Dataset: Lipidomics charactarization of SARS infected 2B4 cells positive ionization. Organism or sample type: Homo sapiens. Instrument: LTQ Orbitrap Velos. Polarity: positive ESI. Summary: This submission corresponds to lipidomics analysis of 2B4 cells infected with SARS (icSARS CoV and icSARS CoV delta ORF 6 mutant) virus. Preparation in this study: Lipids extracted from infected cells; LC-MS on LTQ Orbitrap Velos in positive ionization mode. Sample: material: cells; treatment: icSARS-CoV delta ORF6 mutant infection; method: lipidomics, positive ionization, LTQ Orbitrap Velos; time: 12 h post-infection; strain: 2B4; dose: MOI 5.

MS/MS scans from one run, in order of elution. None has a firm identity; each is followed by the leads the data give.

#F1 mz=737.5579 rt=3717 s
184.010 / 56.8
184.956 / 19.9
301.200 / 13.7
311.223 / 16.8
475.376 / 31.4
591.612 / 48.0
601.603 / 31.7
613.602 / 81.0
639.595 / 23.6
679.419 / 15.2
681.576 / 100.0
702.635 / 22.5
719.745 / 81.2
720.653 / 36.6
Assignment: Best ion formula, uncertain: C42H78N2O6P+. This scan alone may not settle the call.

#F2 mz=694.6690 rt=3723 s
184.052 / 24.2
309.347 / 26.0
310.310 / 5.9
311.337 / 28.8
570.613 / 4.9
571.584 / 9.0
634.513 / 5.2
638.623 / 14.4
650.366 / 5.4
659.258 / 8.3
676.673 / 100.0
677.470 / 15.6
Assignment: Best ion formula, uncertain: C44H88NO4+. This ion alone may not settle the call. Some main peaks are unassigned, so the spectrum may be mixed.

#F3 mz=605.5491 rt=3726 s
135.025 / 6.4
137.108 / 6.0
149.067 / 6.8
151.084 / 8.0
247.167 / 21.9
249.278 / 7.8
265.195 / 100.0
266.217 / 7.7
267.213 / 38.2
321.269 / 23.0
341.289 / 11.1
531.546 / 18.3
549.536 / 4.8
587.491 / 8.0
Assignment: The ion is C39H73O4+. This scan alone may not settle the call.

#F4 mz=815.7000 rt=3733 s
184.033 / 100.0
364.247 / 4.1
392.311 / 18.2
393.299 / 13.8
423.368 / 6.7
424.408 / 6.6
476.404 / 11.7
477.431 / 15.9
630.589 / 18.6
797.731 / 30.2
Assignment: Best ion formula, uncertain: C47H96N2O6P+. This scan alone may not settle the call. Some main peaks are unassigned, so the spectrum may be mixed.

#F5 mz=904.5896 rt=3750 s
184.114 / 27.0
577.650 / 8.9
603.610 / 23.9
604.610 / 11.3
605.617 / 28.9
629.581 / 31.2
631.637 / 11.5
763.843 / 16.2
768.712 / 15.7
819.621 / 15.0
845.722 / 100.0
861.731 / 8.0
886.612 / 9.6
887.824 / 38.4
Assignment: Best ion formula, uncertain: C47H87NO13P+. Some main peaks are unassigned, so the spectrum may be mixed.

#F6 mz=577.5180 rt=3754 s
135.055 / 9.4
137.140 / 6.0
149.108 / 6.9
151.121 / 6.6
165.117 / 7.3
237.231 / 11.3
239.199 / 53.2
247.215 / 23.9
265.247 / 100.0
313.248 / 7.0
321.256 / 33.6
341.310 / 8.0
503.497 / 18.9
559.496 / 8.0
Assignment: The ion is C37H69O4+. This scan alone may not settle the call.

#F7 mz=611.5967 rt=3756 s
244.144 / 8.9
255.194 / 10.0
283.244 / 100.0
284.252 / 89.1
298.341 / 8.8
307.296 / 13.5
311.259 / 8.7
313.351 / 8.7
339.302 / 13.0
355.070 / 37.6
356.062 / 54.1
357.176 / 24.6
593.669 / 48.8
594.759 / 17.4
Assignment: Best ion formula, uncertain: C39H79O4+. This scan alone may not settle the call.

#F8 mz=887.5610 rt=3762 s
282.980 / 49.0
605.572 / 26.2
612.626 / 9.8
627.537 / 100.0 [C41H71O4+]
645.629 / 4.2
869.724 / 5.3
870.741 / 9.5
Assignment: C45H85NaO13P+; most likely C45H85O13P as [M+Na]+. No structure assigned. Class: Glycerophospholipids. This scan alone may not settle the call.

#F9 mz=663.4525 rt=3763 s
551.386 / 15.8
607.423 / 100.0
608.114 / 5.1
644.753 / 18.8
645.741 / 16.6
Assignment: The ion is C42H64O4P+. This scan alone may not settle the call.

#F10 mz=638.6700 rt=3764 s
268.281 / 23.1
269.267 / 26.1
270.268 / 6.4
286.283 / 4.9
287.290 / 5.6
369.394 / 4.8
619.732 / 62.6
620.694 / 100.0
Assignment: Likely inorganic or metal-containing ion.

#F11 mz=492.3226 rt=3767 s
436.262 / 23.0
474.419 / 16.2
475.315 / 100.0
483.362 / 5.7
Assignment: Best ion formula, uncertain: C28H47NO4P+. This ion alone may not settle the call. Some main peaks are unassigned, so the spectrum may be mixed.

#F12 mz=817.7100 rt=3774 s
184.016 / 100.0 [C7H7NO3P+]
184.942 / 7.2
632.615 / 14.4
676.728 / 35.4
758.693 / 5.3
799.700 / 17.1 [C47H96N2O5P+ (loss of H2O)]
800.794 / 5.5
Assignment: Tentatively the lipid PE-Cer 45:0;O2 (C47H97N2O6P, [M+H]+). This scan alone may not settle the call.

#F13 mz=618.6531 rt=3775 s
268.277 / 45.8
269.275 / 4.8
368.387 / 100.0 [C24H50NO+]
369.410 / 12.3 [C25H53O+]
Assignment: Best ion formula, uncertain: C42H84NO+.

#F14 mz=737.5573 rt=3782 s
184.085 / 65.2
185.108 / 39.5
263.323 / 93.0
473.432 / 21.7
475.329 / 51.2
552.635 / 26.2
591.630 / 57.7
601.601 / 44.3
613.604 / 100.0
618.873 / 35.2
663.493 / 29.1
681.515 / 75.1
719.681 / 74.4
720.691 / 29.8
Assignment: Best ion formula, uncertain: C42H78N2O6P+. This scan alone may not settle the call.

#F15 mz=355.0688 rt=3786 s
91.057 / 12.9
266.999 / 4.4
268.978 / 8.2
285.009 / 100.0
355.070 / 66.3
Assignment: Likely siloxane background ion.

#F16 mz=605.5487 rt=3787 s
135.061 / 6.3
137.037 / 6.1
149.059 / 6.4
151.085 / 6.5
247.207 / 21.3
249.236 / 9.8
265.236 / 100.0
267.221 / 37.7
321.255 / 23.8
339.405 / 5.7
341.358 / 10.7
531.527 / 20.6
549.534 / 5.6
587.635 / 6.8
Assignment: The ion is C39H73O4+. This scan alone may not settle the call.

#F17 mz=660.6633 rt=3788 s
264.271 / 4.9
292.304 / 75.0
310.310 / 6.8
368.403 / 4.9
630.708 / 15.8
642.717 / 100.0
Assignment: Best ion formula, uncertain: C44H86NO2+. Some main peaks are unassigned, so the spectrum may be mixed.

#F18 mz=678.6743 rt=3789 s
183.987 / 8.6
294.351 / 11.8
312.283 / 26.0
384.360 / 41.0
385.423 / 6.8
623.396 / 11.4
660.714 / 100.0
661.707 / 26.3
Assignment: Best ion formula, uncertain: C44H88NO3+. This scan alone may not settle the call.

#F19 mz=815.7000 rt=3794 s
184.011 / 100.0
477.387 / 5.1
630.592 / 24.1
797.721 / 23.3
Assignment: Best ion formula, uncertain: C47H96N2O6P+. This scan alone may not settle the call.

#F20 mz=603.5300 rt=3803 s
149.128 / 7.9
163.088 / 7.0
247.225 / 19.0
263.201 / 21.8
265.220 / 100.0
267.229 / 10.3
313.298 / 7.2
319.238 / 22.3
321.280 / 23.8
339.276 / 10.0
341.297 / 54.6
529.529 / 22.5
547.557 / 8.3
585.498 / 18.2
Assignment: Best ion formula, uncertain: C39H71O4+. This scan alone may not settle the call. Some main peaks are unassigned, so the spectrum may be mixed.

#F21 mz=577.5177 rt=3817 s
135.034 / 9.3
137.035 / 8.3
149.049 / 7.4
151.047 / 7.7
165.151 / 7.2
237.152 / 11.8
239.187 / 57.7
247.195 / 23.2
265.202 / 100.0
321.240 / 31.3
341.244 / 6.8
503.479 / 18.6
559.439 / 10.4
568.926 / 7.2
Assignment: Best ion formula, uncertain: C37H69O4+. This scan alone may not settle the call.

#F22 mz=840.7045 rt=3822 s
311.192 / 7.4
495.441 / 100.0 [C31H59O4+]
567.457 / 7.6
595.484 / 11.9
623.517 / 8.3
655.590 / 18.3
781.656 / 5.6
823.704 / 21.1 [C53H93NO5+•]
Assignment: Best ion formula, uncertain: C53H94NO6+. This scan alone may not settle the call.

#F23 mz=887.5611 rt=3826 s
281.118 / 9.9 [C18H17O3+]
282.914 / 49.9
341.331 / 4.6
601.458 / 16.1
602.474 / 29.8
603.443 / 12.8 [C31H64NaO9+]
604.515 / 8.5
605.562 / 24.4
627.547 / 100.0
628.575 / 13.6
645.639 / 4.2
Assignment: C45H85NaO13P+; most likely C45H85O13P as [M+Na]+. No structure assigned. Class: Glycerophospholipids. This scan alone may not settle the call.

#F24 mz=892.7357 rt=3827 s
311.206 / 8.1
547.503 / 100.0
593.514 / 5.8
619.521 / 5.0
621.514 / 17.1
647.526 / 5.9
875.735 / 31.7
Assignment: The ion is C57H98NO6+. This scan alone may not settle the call.

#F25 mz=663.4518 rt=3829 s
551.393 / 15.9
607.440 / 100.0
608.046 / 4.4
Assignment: Best ion formula, uncertain: C42H64O4P+. This scan alone may not settle the call.

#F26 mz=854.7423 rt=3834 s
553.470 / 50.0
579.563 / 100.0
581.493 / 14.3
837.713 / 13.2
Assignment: The ion is C51H100NO8+. This scan alone may not settle the call.

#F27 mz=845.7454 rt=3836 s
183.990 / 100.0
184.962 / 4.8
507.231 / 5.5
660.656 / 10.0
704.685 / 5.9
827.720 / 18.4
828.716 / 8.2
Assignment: Best ion formula, uncertain: C49H102N2O6P+. Some main peaks are unassigned, so the spectrum may be mixed.

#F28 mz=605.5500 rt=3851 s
135.031 / 7.7
149.036 / 4.7
151.124 / 5.5
165.095 / 4.6
247.180 / 21.9
249.175 / 7.9
265.195 / 100.0 [C20H25+]
266.182 / 6.0
267.210 / 36.1 [C20H27+]
321.243 / 24.6 [C20H33O3+]
341.289 / 10.5
531.560 / 20.8
549.428 / 5.4
587.575 / 8.0
Assignment: C39H73O4+; most likely C39H74O5 as [M+H-H2O]+. No structure assigned. Class: Glycerolipids. This scan alone may not settle the call.

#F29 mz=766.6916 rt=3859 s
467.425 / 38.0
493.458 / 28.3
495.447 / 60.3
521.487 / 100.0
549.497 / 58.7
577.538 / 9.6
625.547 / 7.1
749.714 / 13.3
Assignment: The ion is C47H92NO6+. This scan alone may not settle the call. Some main peaks are unassigned, so the spectrum may be mixed.
